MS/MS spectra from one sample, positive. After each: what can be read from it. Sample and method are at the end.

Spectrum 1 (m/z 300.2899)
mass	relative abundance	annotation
57.0706	100	C4H9+
69.0705	50	C5H9+
71.0861	44	C5H11+
81.0704	42	C6H9+
95.0859	41	C7H11+
55.0550	35	C4H7+
83.0860	34	C6H11+
103.0757	27	C5H11O2+
67.0548	24	C5H7+
85.1016	23	C6H13+
97.1015	22	C7H13+
109.1013	21	C8H13+
93.0703	19	C7H9+
62.0607	18	C2H8NO+
121.1011	17	C9H13+
107.0858	17	C8H11+
105.0701	13	C8H9+
117.0912	12	C6H13O2+
119.0855	12	C9H11+
79.0548	12	C6H7+
91.0547	11	C7H7+
133.1010	11	C10H13+
135.1167	11	C10H15+
71.0497	9	C4H7O+
131.0853	9
147.1168	8	C11H15+
145.1012	8
149.1325	8	C11H17+
Call: [M+H]+ of C18H37NO2; probably Palmitoylethanolamide, CCCCCCCCCCCCCCCC(=O)NCCO or a near isomer. Confidence 0.71. Eluted at 9 s.
Structure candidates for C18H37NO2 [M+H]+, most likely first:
  Palmitoylethanolamide, CCCCCCCCCCCCCCCC(=O)NCCO: 35%
  other: 65%

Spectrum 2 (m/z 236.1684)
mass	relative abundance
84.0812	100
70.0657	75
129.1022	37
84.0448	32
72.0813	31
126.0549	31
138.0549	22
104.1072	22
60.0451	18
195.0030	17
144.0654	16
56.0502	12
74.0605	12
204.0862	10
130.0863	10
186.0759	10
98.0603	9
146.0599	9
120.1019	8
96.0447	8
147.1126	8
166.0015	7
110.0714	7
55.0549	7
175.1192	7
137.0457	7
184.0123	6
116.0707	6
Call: Low-mass fragments fit 120.1019 C5H14NO2+, 104.1072 C5H14NO+, 74.0605 C3H8NO+, 72.0813 C4H10N+, 60.0451 C2H6NO+. Possible markers: 104.1072 (choline). No formula scored well. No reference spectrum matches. Eluted at 23 s.

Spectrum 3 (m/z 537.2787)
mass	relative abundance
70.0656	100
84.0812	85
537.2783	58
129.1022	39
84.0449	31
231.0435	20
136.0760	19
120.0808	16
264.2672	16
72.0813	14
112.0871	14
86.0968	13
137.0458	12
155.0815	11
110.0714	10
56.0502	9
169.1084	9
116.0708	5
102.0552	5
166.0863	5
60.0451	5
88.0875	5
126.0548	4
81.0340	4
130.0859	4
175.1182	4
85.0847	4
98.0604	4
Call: Low-mass fragments fit 169.1084 C7H13N4O+, 136.0760 C8H10NO+, 120.0808 C8H10N+, 116.0708 C5H10NO2+, 112.0871 C5H10N3+, 110.0714 C5H8N3+, 102.0552 C4H8NO2+, 86.0968 C5H12N+, 84.0812 C5H10N+, 84.0449 C4H6NO+, 72.0813 C4H10N+, 70.0656 C4H8N+, 56.0502 C3H6N+. Possible markers: 136.0760 (tyrosine immonium), 120.0808 (phenylalanine immonium), 84.0812 (lysine or pipecolate immonium). No formula scored well. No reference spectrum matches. Eluted at 35 s.

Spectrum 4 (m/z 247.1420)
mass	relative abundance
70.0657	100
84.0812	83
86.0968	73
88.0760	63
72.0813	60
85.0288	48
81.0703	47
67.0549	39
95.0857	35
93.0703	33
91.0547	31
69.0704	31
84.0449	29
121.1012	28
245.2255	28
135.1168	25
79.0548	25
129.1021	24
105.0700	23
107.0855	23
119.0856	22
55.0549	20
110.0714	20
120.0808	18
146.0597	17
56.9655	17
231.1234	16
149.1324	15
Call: Low-mass fragments fit 149.1324 C11H17+, 135.1168 C10H15+, 121.1012 C9H13+, 120.0808 C8H10N+, 119.0856 C9H11+, 110.0714 C5H8N3+, 107.0855 C8H11+, 105.0700 C8H9+, 95.0857 C7H11+, 93.0703 C7H9+, 91.0547 C7H7+, 88.0760 C4H10NO+, 86.0968 C5H12N+, 85.0288 C4H5O2+, 84.0812 C5H10N+, 84.0449 C4H6NO+, 81.0703 C6H9+, 79.0548 C6H7+, 72.0813 C4H10N+, 70.0657 C4H8N+, 69.0704 C5H9+, 67.0549 C5H7+, 55.0549 C4H7+. Possible markers: 120.0808 (phenylalanine immonium), 110.0714 (histidine immonium), 91.0547 (benzyl or tropylium). No formula scored well. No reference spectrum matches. Eluted at 94 s.

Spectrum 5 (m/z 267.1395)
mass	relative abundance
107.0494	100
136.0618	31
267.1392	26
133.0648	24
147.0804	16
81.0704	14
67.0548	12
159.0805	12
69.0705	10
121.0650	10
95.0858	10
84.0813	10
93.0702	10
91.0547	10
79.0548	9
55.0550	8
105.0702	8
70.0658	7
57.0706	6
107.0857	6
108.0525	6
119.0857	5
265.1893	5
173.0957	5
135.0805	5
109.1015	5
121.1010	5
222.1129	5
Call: Low-mass fragments fit 119.0857 C9H11+, 107.0857 C8H11+, 107.0494 C7H7O+, 105.0702 C8H9+, 95.0858 C7H11+, 93.0702 C7H9+, 91.0547 C7H7+, 84.0813 C5H10N+, 81.0704 C6H9+, 79.0548 C6H7+, 70.0658 C4H8N+, 69.0705 C5H9+, 67.0548 C5H7+, 57.0706 C4H9+, 55.0550 C4H7+. No formula scored well. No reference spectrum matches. Eluted at 150 s.

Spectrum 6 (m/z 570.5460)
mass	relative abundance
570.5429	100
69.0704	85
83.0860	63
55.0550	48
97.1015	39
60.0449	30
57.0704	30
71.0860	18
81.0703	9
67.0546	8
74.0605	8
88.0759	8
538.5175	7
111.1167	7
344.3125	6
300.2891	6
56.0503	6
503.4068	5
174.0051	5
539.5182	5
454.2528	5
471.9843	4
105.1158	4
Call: Formula candidates: C35H72NO4+ 0.87. If C35H72NO4+: assigned ions: 300.2891 C18H38NO2+, 111.1167 C8H15+, 97.1015 C7H13+, 83.0860 C6H11+, 81.0703 C6H9+, 71.0860 C5H11+, 69.0704 C5H9+, 67.0546 C5H7+, 57.0704 C4H9+, 55.0550 C4H7+. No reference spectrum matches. Eluted at 317 s.

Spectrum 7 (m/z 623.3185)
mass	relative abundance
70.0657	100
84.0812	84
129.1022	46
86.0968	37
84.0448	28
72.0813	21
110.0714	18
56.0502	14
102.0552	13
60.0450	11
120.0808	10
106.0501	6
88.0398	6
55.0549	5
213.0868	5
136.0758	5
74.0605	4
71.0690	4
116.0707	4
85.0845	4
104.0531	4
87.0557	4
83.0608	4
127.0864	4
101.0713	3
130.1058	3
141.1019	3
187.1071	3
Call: Low-mass fragments fit 120.0808 C8H10N+, 110.0714 C5H8N3+, 106.0501 C3H8NO3+, 102.0552 C4H8NO2+, 88.0398 C3H6NO2+, 86.0968 C5H12N+, 84.0812 C5H10N+, 84.0448 C4H6NO+, 72.0813 C4H10N+, 70.0657 C4H8N+, 60.0450 C2H6NO+, 56.0502 C3H6N+, 55.0549 C4H7+. Possible markers: 110.0714 (histidine immonium), 86.0968 (leucine or isoleucine immonium), 84.0812 (lysine or pipecolate immonium). Formula candidates: C31H47N2O11+ 0.14. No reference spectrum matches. Eluted at 362 s.

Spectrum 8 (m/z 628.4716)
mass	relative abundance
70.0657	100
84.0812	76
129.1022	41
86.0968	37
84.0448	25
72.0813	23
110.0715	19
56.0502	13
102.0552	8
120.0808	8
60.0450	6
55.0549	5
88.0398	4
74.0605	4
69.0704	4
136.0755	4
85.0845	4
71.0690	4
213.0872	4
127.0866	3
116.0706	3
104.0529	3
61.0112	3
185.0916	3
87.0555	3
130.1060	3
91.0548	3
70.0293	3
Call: Low-mass fragments fit 120.0808 C8H10N+, 110.0715 C5H8N3+, 102.0552 C4H8NO2+, 86.0968 C5H12N+, 84.0812 C5H10N+, 84.0448 C4H6NO+, 72.0813 C4H10N+, 70.0657 C4H8N+, 60.0450 C2H6NO+, 56.0502 C3H6N+. Possible markers: 110.0715 (histidine immonium), 86.0968 (leucine or isoleucine immonium), 84.0812 (lysine or pipecolate immonium). No formula scored well. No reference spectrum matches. Eluted at 370 s.

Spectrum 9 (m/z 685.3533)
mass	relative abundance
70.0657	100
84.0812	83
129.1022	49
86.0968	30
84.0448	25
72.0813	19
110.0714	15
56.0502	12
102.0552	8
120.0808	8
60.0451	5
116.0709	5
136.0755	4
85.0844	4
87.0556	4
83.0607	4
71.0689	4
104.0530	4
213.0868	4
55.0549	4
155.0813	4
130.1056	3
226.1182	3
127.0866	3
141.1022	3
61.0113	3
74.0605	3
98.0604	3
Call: Low-mass fragments fit 120.0808 C8H10N+, 110.0714 C5H8N3+, 102.0552 C4H8NO2+, 86.0968 C5H12N+, 84.0812 C5H10N+, 84.0448 C4H6NO+, 72.0813 C4H10N+, 70.0657 C4H8N+, 56.0502 C3H6N+. Possible markers: 86.0968 (leucine or isoleucine immonium), 84.0812 (lysine or pipecolate immonium), 84.0448 (glutamate or glutamine fragment). No formula scored well. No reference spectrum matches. Eluted at 374 s.

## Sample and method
Source: Mus musculus
Acquired on: Q Exactive Plus
Time: 10 days of treatment
Treatment: carnitine
Intestine segment position: B
Material: large intestine tissue
Health: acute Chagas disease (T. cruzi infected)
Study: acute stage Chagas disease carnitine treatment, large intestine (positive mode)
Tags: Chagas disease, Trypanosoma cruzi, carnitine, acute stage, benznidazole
